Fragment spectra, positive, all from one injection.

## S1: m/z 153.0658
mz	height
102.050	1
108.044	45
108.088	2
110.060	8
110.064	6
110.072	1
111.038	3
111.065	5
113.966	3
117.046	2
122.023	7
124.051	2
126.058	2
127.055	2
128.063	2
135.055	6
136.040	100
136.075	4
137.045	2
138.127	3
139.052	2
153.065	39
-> Neutral losses: NH3 to 136.040, CH3NO to 108.044. Main product ions: 136.040 C7H6NO2+, 135.055 C7H7N2O+, 122.023 C6H4NO2+, 110.060 C6H8NO+, 108.044 C6H6NO+. [M+H]+ of C7H8N2O2, probably N1-Methyl-2-pyridone-5-carboxamide, Cn1cc(C(N)=O)ccc1=O. Class: Pyridines and derivatives. RT = 1.4 min Collision energy 15.
Candidates for C7H8N2O2 [M+H]+, with the chance of each: N1-Methyl-2-pyridone-5-carboxamide, Cn1cc(C(N)=O)ccc1=O: 82% | not listed: 18%

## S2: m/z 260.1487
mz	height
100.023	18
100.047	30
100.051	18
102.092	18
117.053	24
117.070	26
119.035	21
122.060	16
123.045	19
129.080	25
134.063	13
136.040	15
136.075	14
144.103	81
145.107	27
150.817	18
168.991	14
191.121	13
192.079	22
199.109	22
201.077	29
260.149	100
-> Neutral losses: C3H9N to 201.077. Small ions: 117.070 C9H9+. RT = 1.6 min Collision energy 15.

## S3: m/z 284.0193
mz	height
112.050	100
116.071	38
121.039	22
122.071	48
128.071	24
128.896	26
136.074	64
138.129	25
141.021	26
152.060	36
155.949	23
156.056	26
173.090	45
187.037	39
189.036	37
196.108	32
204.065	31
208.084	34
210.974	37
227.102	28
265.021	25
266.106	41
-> Best ion formula, uncertain: C9H11NNaO6S+. This ion alone may not settle the call. RT = 1.2 min Collision energy 15.

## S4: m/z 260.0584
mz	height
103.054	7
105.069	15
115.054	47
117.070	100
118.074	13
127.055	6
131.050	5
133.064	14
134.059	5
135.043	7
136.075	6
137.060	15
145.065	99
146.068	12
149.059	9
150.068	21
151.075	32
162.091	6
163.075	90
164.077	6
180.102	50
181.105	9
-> Neutral losses: SO3 to 180.102. Best ion formula, uncertain: C10H14NO5S+. RT = 1.3 min Collision energy 15.

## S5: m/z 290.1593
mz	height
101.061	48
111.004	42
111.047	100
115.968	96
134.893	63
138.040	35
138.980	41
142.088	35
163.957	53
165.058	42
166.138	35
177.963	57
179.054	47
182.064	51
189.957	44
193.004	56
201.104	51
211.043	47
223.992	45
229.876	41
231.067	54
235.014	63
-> Best ion formula, uncertain: C13H24NO6+. A better scan would help confirm this. Much of the strong signal is not assigned to this ion. RT = 1.5 min Collision energy 15.

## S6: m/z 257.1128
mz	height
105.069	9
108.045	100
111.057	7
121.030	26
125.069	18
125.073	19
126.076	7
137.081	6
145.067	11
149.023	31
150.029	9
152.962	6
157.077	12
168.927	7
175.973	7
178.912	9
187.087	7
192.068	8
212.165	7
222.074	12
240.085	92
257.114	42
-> Neutral losses: NH3 to 240.085, C5H8O4 to 125.069. Best ion formula, uncertain: C11H17N2O5+. RT = 1.5 min Collision energy 15.
Candidates for C11H16N2O5 [M+H]+, with the chance of each: 1-(beta-Ribofuranosyl)-1,4-dihydronicotinamide, NC(=O)C1=CN(C2OC(CO)C(O)C2O)C=CC1: 38% | NC(=O)C1=CN(C2OC(CO)C(O)C2O)CC=C1: 10% | NC(=O)C1=CC=CN(C2OC(CO)C(O)C2O)C1: 4% | not listed: 48%

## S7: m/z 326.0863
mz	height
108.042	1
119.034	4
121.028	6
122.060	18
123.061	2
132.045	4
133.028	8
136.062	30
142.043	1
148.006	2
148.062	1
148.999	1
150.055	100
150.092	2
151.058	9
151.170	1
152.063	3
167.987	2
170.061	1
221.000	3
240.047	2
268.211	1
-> Neutral losses: C6H8O6 to 150.055. Fragments: 150.055 C8H8NO2+, 136.062 C4H10NO4+, 133.028 C8H5O2+, 132.045 C8H6NO+, 122.060 C7H8NO+, 121.028 C7H5O2+. Likely formula C14H15NO8 ([M+H]+, ion C14H16NO8+). Class: Organooxygen compounds. RT = 1.4 min Collision energy 15.

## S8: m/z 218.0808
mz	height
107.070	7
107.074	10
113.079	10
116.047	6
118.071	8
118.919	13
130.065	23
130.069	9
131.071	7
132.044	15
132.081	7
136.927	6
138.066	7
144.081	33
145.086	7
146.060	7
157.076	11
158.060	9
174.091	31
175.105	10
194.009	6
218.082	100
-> Neutral losses: CO2 to 174.091, C2H4O2 to 158.060, C2H2O3 to 144.081, C3H2O3 to 132.081. Fragment formulas: 174.091 C11H12NO+, 144.081 C10H10N+, 132.044 C8H6NO+, 130.065 C9H8N+. Best ion formula, uncertain: C12H12NO3+. RT = 1.5 min Collision energy 15.

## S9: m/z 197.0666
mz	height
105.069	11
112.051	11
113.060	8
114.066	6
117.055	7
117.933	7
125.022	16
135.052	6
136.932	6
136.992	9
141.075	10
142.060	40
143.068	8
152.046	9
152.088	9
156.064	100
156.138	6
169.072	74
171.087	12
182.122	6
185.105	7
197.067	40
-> Neutral losses: CO to 169.072. Best ion formula, uncertain: C7H9N4O3+. RT = 1.5 min Collision energy 15.
Candidates for C7H8N4O3 [M+H]+, with the chance of each: 1,3-dimethyluric acid, Cn1c(=O)c2[nH]c(=O)[nH]c2n(C)c1=O: 30% | 6,8-dihydroxy-3,7-dimethylpurin-2-one, Cn1c(=O)[nH]c(=O)c2c1[nH]c(=O)n2C: 5% | 7-methyl-1,4a,5,8a-tetrahydropteridine-2,4,6-trione, CC1=NC2NC(=O)NC(=O)C2NC1=O: 5% | not listed: 60%

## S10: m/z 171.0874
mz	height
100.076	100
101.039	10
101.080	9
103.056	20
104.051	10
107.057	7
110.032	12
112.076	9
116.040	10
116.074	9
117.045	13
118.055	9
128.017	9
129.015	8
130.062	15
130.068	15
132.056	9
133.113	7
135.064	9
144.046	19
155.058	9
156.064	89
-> Best ion formula, uncertain: C6H11N4O2+. RT = 1.3 min Collision energy 15.

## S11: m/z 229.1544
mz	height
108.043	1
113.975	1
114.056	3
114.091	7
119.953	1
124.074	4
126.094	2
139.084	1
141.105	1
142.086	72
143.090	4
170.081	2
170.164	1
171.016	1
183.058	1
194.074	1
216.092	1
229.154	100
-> Tentatively Tmap, CC(C(=O)N1CCCC1C(=O)[O-])[N+](C)(C)C (C11H21N2O3, [M]+). RT = 1.6 min Collision energy 15.
Candidates, with the chance of each: Tmap, CC(C(=O)N1CCCC1C(=O)[O-])[N+](C)(C)C as [M]+: 67% | C[N+](C)(C)CCC(=O)N1CCCC1C(=O)O as [M]+ (in silico): 3% | not listed: 30%

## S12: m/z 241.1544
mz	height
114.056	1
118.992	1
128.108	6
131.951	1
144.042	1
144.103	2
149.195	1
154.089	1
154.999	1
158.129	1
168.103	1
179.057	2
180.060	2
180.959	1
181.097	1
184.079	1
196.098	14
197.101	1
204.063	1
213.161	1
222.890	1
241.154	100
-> Neutral losses: C2H7N to 196.098. Best ion formula, uncertain: C12H21N2O3+. A better scan would help confirm this. RT = 1.4 min Collision energy 15.

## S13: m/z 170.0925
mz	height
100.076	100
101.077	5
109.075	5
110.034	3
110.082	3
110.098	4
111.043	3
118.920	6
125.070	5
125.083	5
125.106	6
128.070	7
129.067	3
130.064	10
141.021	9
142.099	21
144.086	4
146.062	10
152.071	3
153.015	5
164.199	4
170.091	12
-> Likely formula C7H11N3O2 ([M+H]+, ion C7H12N3O2+). RT = 1.3 min Collision energy 15.

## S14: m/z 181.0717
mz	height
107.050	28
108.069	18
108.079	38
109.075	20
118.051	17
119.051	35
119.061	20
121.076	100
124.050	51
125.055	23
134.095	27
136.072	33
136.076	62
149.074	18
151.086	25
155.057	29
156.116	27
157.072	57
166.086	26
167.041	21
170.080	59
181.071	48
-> Best ion formula, uncertain: C7H9N4O2+. A better scan would help confirm this. RT = 1.2 min Collision energy 15.

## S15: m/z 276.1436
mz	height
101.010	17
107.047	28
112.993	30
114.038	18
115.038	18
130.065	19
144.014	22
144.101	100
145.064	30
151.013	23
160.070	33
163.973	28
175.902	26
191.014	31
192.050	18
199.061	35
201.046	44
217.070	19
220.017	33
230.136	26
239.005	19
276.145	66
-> Neutral losses: C3H9N to 217.070, C5H8O4 to 144.101. RT = 1.5 min Collision energy 15.

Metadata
Instrument: Waters SYNAPT G2-S
